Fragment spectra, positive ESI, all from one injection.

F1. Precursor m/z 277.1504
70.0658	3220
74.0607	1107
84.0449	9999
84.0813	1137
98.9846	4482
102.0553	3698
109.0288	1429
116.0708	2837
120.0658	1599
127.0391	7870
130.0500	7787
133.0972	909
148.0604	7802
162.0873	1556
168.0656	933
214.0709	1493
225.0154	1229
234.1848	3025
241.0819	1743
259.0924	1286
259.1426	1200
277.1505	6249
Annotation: Best ion formula, uncertain: C10H21N4O5+. Confidence 0.67. The spectrum may be mixed. Retention time: 701 s. CE 35.
Candidates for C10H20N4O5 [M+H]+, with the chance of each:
- 16% CC(O)C(NC(=N)NCCCC(N)C(=O)O)C(=O)O (in silico)
- 84% not listed
Assigned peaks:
- 70.0658: C4H8N+
- 74.0607: C3H8NO+
- 84.0449: C4H6NO+
- 84.0813: C5H10N+
- 102.0553: C4H8NO2+
- 109.0288: C6H5O2+
- 116.0708: C5H10NO2+
- 120.0658: C4H10NO3+
- 127.0391: C6H7O3+
- 130.0500: C5H8NO3+
- 133.0972: C5H13N2O2+
- 148.0604: C5H10NO4+
- 162.0873: C5H12N3O3+
- 168.0656: C8H10NO3+
- 277.1505: C10H21N4O5+ (precursor)

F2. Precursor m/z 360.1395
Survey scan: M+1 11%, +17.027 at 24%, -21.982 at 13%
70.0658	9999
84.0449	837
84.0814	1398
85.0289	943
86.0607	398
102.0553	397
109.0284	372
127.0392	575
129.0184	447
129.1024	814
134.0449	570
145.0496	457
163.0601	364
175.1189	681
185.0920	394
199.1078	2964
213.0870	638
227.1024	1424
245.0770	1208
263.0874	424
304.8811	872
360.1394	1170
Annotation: Tentatively Pro-Glu-Asp, O=C(O)CCC(NC(=O)C1CCCN1)C(=O)NC(CC(=O)O)C(=O)O or a related isomer (C14H21N3O8, [M+H]+). Likely class: Peptidomimetics. Confidence 0.52. Retention time: 702 s. CE 35.
Candidates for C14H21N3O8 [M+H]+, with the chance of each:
- 26% Pro-Glu-Asp, O=C(O)CCC(NC(=O)C1CCCN1)C(=O)NC(CC(=O)O)C(=O)O
- 74% not listed
Assigned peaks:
- 70.0658: C4H8N+
- 84.0449: C4H6NO+
- 84.0814: C5H10N+
- 85.0289: C4H5O2+
- 127.0392: C6H7O3+
- 129.0184: C5H5O4+
- 129.1024: C6H13N2O+
- 134.0449: C4H8NO4+
- 145.0496: C6H9O4+
- 199.1078: C9H15N2O3+
- 213.0870: C9H13N2O4+
- 227.1024: C10H15N2O4+
- 245.0770: C9H13N2O6+
- 263.0874: C9H15N2O7+ (loss of C5H7NO)
- 360.1394: C14H22N3O8+ (precursor)

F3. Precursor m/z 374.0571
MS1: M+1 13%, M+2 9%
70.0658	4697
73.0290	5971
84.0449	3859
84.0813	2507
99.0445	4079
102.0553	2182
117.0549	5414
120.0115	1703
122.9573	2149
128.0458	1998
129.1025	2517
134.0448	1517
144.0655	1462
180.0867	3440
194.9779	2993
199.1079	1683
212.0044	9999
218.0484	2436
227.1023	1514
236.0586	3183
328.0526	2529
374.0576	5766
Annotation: Ion C11H20NO9S2+, likely [M+H]+ of C11H19NO9S2; structure open. Confidence 0.77. Retention time: 703 s. CE 35.
Candidates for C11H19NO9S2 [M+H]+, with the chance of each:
- 21% O=C(O)CSSCC(NCC(=O)C(O)C(O)C(O)CO)C(=O)O (in silico)
- 79% not listed
Assigned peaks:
- 70.0658: C4H8N+
- 73.0290: C3H5O2+
- 84.0449: C4H6NO+
- 84.0813: C5H10N+
- 99.0445: C5H7O2+
- 102.0553: C4H8NO2+
- 117.0549: C5H9O3+
- 120.0115: C3H6NO2S+
- 122.9573: C2H3O2S2+
- 134.0448: C4H8NO4+
- 144.0655: C6H10NO3+
- 180.0867: C6H14NO5+
- 218.0484: C8H12NO4S+
- 236.0586: C8H14NO5S+
- 328.0526: C10H18NO7S2+ (loss of CH2O2)
- 374.0576: C11H20NO9S2+ (precursor)

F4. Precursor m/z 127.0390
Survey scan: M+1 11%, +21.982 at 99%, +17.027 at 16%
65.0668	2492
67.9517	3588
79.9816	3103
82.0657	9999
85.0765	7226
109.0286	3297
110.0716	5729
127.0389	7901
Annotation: Best ion formula, uncertain: C6H7O3+. This scan alone may not settle the call. Retention time: 704 s. CE 35.

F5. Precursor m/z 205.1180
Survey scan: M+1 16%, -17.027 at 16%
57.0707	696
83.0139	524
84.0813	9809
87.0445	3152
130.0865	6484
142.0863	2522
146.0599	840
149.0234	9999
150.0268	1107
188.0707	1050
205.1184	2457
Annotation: Ion C8H17N2O4+, likely [M+H]+ of C8H16N2O4; structure open. Likely class: Carboxylic acids and derivatives. Confidence 1.00. Retention time: 705 s. CE 35.
Candidates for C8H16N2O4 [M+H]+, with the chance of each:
- 26% CML - carboxymethyl lysine, NC(CCCCNCC(=O)O)C(=O)O
- 74% not listed
Assigned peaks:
- 57.0707: C4H9+
- 83.0139: C4H3O2+
- 84.0813: C5H10N+
- 87.0445: C4H7O2+
- 130.0865: C6H12NO2+ (loss of C2H5NO2)
- 142.0863: C7H12NO2+ (loss of CH5NO2)
- 205.1184: C8H17N2O4+ (precursor)

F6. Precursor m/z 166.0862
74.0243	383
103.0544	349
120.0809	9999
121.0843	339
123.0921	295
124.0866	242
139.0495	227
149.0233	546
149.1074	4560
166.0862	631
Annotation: Ion C9H12NO2+, likely [M+H]+ of C9H11NO2; structure open. This scan alone may not settle the call. Confidence 0.80. Retention time: 706 s. CE 35.
Assigned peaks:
- 120.0809: C8H10N+ (loss of CH2O2)
- 166.0862: C9H12NO2+ (precursor)

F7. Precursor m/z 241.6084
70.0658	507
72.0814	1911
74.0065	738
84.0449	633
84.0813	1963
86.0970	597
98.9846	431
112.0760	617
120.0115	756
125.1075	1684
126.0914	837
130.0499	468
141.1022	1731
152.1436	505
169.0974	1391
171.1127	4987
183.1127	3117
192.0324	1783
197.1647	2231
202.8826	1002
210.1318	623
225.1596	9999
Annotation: Formula: undetermined. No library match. The spectrum may be mixed. Retention time: 707 s. CE 35.

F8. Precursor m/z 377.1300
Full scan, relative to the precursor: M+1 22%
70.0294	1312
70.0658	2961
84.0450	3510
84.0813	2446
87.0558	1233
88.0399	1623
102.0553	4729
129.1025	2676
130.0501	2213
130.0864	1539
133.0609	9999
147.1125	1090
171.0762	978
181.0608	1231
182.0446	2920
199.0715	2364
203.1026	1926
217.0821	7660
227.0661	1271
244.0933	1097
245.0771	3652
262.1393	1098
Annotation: Tentatively Asp-Glu-Asn, NC(=O)CC(NC(=O)C(CCC(=O)O)NC(=O)C(N)CC(=O)O)C(=O)O or a related isomer (C13H20N4O9, [M+H]+). Confidence 0.57. Retention time: 708 s. CE 35.
Candidates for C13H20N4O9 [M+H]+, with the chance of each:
- 57% Asp-Glu-Asn, NC(=O)CC(NC(=O)C(CCC(=O)O)NC(=O)C(N)CC(=O)O)C(=O)O
- 43% not listed
Assigned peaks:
- 70.0294: C3H4NO+
- 70.0658: C4H8N+
- 84.0450: C4H6NO+
- 84.0813: C5H10N+
- 87.0558: C3H7N2O+
- 88.0399: C3H6NO2+
- 102.0553: C4H8NO2+
- 129.1025: C6H13N2O+
- 130.0501: C5H8NO3+
- 130.0864: C6H12NO2+
- 133.0609: C4H9N2O3+
- 147.1125: C6H15N2O2+
- 171.0762: C7H11N2O3+
- 181.0608: C8H9N2O3+
- 182.0446: C8H8NO4+
- 199.0715: C8H11N2O4+
- 203.1026: C8H15N2O4+
- 217.0821: C8H13N2O5+
- 227.0661: C9H11N2O5+
- 244.0933: C9H14N3O5+
- 245.0771: C9H13N2O6+

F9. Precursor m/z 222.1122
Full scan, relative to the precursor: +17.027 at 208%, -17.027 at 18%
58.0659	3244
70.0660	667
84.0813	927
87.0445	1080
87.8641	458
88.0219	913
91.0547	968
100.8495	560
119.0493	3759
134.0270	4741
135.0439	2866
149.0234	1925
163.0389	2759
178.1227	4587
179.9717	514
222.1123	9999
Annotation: The ion is C12H16NO3+. This scan alone may not settle the call. Confidence 0.97. Retention time: 708 s. CE 35.
Assigned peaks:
- 58.0659: C3H8N+
- 70.0660: C4H8N+
- 84.0813: C5H10N+
- 87.0445: C4H7O2+
- 91.0547: C7H7+
- 119.0493: C8H7O+
- 135.0439: C8H7O2+ (loss of C4H9NO)
- 149.0234: C8H5O3+ (loss of C4H11N)
- 163.0389: C9H7O3+ (loss of C3H9N)
- 178.1227: C11H16NO+ (loss of CO2)
- 222.1123: C12H16NO3+ (precursor)

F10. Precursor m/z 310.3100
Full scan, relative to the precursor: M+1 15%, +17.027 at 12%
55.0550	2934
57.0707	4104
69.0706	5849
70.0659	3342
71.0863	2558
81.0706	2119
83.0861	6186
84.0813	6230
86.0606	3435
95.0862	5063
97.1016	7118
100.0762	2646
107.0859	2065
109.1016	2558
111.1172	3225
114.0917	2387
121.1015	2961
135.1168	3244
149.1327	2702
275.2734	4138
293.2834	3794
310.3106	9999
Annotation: The ion is C20H40NO+. Confidence 0.99. Retention time: 708 s. CE 35.
Assigned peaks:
- 55.0550: C4H7+
- 57.0707: C4H9+
- 69.0706: C5H9+
- 70.0659: C4H8N+
- 71.0863: C5H11+
- 81.0706: C6H9+
- 83.0861: C6H11+
- 84.0813: C5H10N+
- 86.0606: C4H8NO+
- 95.0862: C7H11+
- 97.1016: C7H13+
- 100.0762: C5H10NO+
- 107.0859: C8H11+
- 109.1016: C8H13+
- 111.1172: C8H15+
- 114.0917: C6H12NO+
- 121.1015: C9H13+
- 135.1168: C10H15+
- 149.1327: C11H17+
- 275.2734: C20H35+ (loss of H2O + NH3)
- 310.3106: C20H40NO+ (precursor)

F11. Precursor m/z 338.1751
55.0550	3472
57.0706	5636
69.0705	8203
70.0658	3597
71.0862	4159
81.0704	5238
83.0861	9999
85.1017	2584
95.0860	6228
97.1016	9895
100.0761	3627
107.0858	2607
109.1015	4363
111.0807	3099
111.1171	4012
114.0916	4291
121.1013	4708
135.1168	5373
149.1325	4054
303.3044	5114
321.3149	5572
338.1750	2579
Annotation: Best ion formula, uncertain: C12H25N4O7+. The selected precursor is its M+1 isotope peak. Confidence 0.58. The spectrum may be mixed. Retention time: 711 s. CE 35.

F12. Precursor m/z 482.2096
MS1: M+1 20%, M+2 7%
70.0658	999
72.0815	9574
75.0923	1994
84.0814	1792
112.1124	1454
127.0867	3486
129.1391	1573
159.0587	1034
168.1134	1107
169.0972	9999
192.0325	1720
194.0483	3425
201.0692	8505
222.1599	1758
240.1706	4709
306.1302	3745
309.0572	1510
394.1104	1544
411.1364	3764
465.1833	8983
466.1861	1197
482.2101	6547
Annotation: Ion C18H36N5O6S2+, likely [M+H]+ of C18H35N5O6S2; structure open. Confidence 0.81. Retention time: 712 s. CE 35.
Candidates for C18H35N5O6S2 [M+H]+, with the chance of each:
- 11% CC(=O)NC(CSSCC(NC(=O)C(C)O)C(=O)O)C(=O)NCCCNCCCCN (in silico)
- 89% not listed
Assigned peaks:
- 70.0658: C4H8N+
- 72.0815: C4H10N+
- 75.0923: C3H11N2+
- 84.0814: C5H10N+
- 112.1124: C7H14N+
- 127.0867: C6H11N2O+
- 129.1391: C7H17N2+
- 159.0587: C6H11N2OS+
- 168.1134: C8H14N3O+
- 169.0972: C8H13N2O2+
- 192.0325: C6H10NO4S+
- 194.0483: C6H12NO4S+
- 201.0692: C8H13N2O2S+
- 222.1599: C12H20N3O+
- 240.1706: C12H22N3O2+
- 306.1302: C12H24N3O2S2+
- 309.0572: C10H17N2O5S2+
- 394.1104: C14H24N3O6S2+ (loss of C4H12N2)
- 411.1364: C14H27N4O6S2+ (loss of C4H9N)
- 465.1833: C18H33N4O6S2+ (loss of NH3)
- 482.2101: C18H36N5O6S2+ (precursor)

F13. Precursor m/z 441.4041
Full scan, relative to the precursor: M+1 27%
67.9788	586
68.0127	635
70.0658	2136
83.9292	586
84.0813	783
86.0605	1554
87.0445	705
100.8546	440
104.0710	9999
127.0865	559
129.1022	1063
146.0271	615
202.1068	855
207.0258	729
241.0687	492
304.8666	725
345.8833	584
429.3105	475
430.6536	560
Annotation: Best ion formula, uncertain: C26H53N2O3+. Confidence 0.66. Retention time: 712 s. CE 35.
Assigned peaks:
- 68.0127: C3H2NO+
- 70.0658: C4H8N+
- 84.0813: C5H10N+
- 86.0605: C4H8NO+
- 87.0445: C4H7O2+
- 104.0710: C4H10NO2+
- 127.0865: C6H11N2O+
- 129.1022: C6H13N2O+

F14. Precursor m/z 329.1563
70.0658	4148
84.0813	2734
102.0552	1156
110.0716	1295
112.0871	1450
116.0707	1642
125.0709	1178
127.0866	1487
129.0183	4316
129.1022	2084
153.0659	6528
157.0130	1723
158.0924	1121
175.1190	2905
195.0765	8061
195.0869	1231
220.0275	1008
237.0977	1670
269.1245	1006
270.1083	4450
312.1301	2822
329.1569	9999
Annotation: Best ion formula, uncertain: C12H21N6O5+. Confidence 0.51. Retention time: 712 s. CE 35.
Assigned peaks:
- 70.0658: C4H8N+
- 84.0813: C5H10N+
- 102.0552: C4H8NO2+
- 110.0716: C5H8N3+
- 112.0871: C5H10N3+
- 116.0707: C5H10NO2+
- 125.0709: C6H9N2O+
- 127.0866: C6H11N2O+
- 129.0183: C5H5O4+
- 129.1022: C6H13N2O+
- 153.0659: C7H9N2O2+
- 157.0130: C6H5O5+
- 158.0924: C6H12N3O2+
- 175.1190: C6H15N4O2+
- 195.0765: C9H11N2O3+
- 269.1245: C11H17N4O4+ (loss of CH4N2O)
- 270.1083: C11H16N3O5+ (loss of CH5N3)
- 312.1301: C12H18N5O5+ (loss of NH3)
- 329.1569: C12H21N6O5+ (precursor)

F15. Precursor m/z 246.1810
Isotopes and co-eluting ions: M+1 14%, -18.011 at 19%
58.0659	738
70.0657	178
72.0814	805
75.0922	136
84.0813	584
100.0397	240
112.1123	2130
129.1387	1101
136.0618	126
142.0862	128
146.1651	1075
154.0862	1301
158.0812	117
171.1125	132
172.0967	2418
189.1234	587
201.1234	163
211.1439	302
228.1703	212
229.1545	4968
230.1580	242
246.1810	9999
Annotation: Likely N8-succinylspermidine, NCCCNCCCCNC(=O)CCC(=O)O (C11H23N3O3, [M+H]+). Likely class: Carboxylic acids and derivatives. Confidence 0.76. Retention time: 713 s. CE 35.
Candidates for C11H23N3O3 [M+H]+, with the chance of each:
- 76% N8-succinylspermidine, NCCCNCCCCNC(=O)CCC(=O)O
- 24% not listed
Assigned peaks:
- 58.0659: C3H8N+
- 72.0814: C4H10N+
- 84.0813: C5H10N+
- 100.0397: C4H6NO2+
- 112.1123: C7H14N+
- 129.1387: C7H17N2+ from *CCCCNCCCN
- 146.1651: C7H20N3+ from *NCCCCNCCCN
- 154.0862: C8H12NO2+ (loss of C3H12N2O)
- 172.0967: C8H14NO3+ from *CCCCNC(=O)CCC(=O)O
- 189.1234: C8H17N2O3+ from *NCCCCNC(=O)CCC(=O)O
- 211.1439: C11H19N2O2+ (loss of H2O + NH3)
- 228.1703: C11H22N3O2+ (loss of H2O)
- 229.1545: C11H21N2O3+ (loss of NH3)
- 246.1810: C11H24N3O3+ (precursor)

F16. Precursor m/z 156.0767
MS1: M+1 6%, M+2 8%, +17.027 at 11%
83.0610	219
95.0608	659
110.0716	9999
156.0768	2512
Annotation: Likely histidine, NC(Cc1c[nH]cn1)C(=O)O or a close isomer (C6H9N3O2, [M+H]+). Likely class: Carboxylic acids and derivatives. Confidence 0.70. Retention time: 714 s. CE 35.
Candidates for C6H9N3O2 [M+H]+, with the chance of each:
- 45% histidine, NC(Cc1c[nH]cn1)C(=O)O
- 55% not listed
Assigned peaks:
- 95.0608: C5H7N2+ (loss of CH3NO2)
- 110.0716: C5H8N3+ (loss of CH2O2)
- 156.0768: C6H10N3O2+ (precursor)

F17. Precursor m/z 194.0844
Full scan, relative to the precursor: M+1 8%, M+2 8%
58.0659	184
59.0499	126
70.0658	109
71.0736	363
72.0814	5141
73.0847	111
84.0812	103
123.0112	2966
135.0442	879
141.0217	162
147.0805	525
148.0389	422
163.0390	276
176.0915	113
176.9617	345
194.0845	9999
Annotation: Best ion formula, uncertain: C7H16NO3S+. Confidence 0.77. Retention time: 714 s. CE 35.
Assigned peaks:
- 72.0814: C4H10N+
- 123.0112: C3H7O3S+ (loss of C4H9N)
- 194.0845: C7H16NO3S+ (precursor)

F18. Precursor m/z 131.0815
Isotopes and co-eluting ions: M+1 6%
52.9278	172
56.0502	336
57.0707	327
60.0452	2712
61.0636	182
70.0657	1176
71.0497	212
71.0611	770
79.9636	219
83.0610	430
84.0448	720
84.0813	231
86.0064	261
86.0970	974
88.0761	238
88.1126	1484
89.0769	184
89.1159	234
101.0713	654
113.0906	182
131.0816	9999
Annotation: Best ion formula, uncertain: C5H11N2O2+. Confidence 0.51. Retention time: 715 s. CE 35.
Assigned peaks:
- 56.0502: C3H6N+ (loss of C2H5NO2)
- 57.0707: C4H9+ (loss of CH2N2O2)
- 60.0452: C2H6NO+ (loss of C3H5NO)
- 70.0657: C4H8N+ (loss of CH3NO2)
- 71.0497: C4H7O+ (loss of CH4N2O)
- 71.0611: C3H7N2+ (loss of C2H4O2)
- 83.0610: C4H7N2+ (loss of CH4O2)
- 84.0448: C4H6NO+ (loss of CH5NO)
- 88.0761: C4H10NO+ (loss of HNCO)
- 101.0713: C4H9N2O+ (loss of CH2O)
- 131.0816: C5H11N2O2+ (precursor)

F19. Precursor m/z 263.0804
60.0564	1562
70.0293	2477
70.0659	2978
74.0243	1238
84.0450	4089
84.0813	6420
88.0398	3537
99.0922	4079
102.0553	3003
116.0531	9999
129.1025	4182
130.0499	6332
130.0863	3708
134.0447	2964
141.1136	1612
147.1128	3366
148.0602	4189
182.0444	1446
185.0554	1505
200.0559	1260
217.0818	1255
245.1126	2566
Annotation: Fragments with one fitting formula: 147.1128 C6H15N2O2+, 141.1136 C6H13N4+, 130.0863 C6H12NO2+, 130.0499 C5H8NO3+, 129.1025 C6H13N2O+, 102.0553 C4H8NO2+, 99.0922 C5H11N2+, 88.0398 C3H6NO2+, 84.0813 C5H10N+, 84.0450 C4H6NO+, 74.0243 C2H4NO2+, 70.0659 C4H8N+, 70.0293 C3H4NO+. Tentative formulas, best first: C8H15N4O4S+ 0.36. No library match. The spectrum may be mixed. Retention time: 715 s. CE 35.

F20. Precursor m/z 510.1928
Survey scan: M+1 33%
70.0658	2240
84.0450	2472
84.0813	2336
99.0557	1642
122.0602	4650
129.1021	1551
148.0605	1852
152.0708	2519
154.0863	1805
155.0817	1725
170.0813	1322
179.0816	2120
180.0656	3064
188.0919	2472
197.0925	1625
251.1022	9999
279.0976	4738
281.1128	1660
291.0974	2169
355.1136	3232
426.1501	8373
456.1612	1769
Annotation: Fragments with one fitting formula: 170.0813 C8H12NO3+, 155.0817 C7H11N2O2+, 152.0708 C8H10NO2+, 122.0602 C7H8NO+, 99.0557 C4H7N2O+, 84.0813 C5H10N+, 84.0450 C4H6NO+, 70.0658 C4H8N+. Formula: undetermined. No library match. Retention time: 716 s. CE 35.

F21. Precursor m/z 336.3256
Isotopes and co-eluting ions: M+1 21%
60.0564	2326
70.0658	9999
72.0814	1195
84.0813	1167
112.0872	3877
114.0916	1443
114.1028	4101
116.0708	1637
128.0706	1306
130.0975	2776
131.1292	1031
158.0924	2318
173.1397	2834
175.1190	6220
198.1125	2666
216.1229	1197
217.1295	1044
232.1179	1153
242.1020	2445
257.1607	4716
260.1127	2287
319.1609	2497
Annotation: Best ion formula, uncertain: C22H42NO+. The call may need more than this one scan. Some main peaks are unassigned, so the spectrum may be mixed. Retention time: 717 s. CE 35.

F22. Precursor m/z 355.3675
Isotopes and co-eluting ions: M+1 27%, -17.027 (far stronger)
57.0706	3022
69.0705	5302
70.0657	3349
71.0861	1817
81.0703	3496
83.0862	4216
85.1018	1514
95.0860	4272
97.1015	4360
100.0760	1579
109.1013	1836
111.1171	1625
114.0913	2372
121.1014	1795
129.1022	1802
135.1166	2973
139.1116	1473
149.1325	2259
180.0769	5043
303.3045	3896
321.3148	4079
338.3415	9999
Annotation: Tentatively the lipid FA 22:1 amide (C22H43NO, [M+NH4]+). Confidence 0.82. Retention time: 719 s. CE 35.
Assigned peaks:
- 57.0706: C4H9+
- 69.0705: C5H9+
- 70.0657: C4H8N+
- 71.0861: C5H11+
- 81.0703: C6H9+
- 83.0862: C6H11+
- 85.1018: C6H13+
- 95.0860: C7H11+
- 97.1015: C7H13+
- 100.0760: C5H10NO+
- 109.1013: C8H13+
- 111.1171: C8H15+
- 114.0913: C6H12NO+
- 121.1014: C9H13+
- 129.1022: C6H13N2O+
- 135.1166: C10H15+
- 139.1116: C9H15O+
- 149.1325: C11H17+
- 338.3415: C22H44NO+ (loss of NH3)

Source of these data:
Sample origin: Bacteroides fragilis
Acquired on: Thermo Q-Exactive HF
Study design: Stable isotope-resolved metabolomics of polyamine biosynthesis by gut microbes. Fecal microbes from healthy humans and mice, and single Bacteroides strains, were incubated anaerobically with 13C-labelled inulin. Human and mouse microbiomes are compared.
Preparation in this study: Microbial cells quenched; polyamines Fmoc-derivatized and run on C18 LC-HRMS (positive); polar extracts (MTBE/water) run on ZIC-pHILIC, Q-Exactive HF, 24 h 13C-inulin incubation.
This injection: strain: ATCC 25285; time: 24 h; treatment: 13C-labelled inulin tracer; method: HILIC-HRMS; material: microbial cells
Study: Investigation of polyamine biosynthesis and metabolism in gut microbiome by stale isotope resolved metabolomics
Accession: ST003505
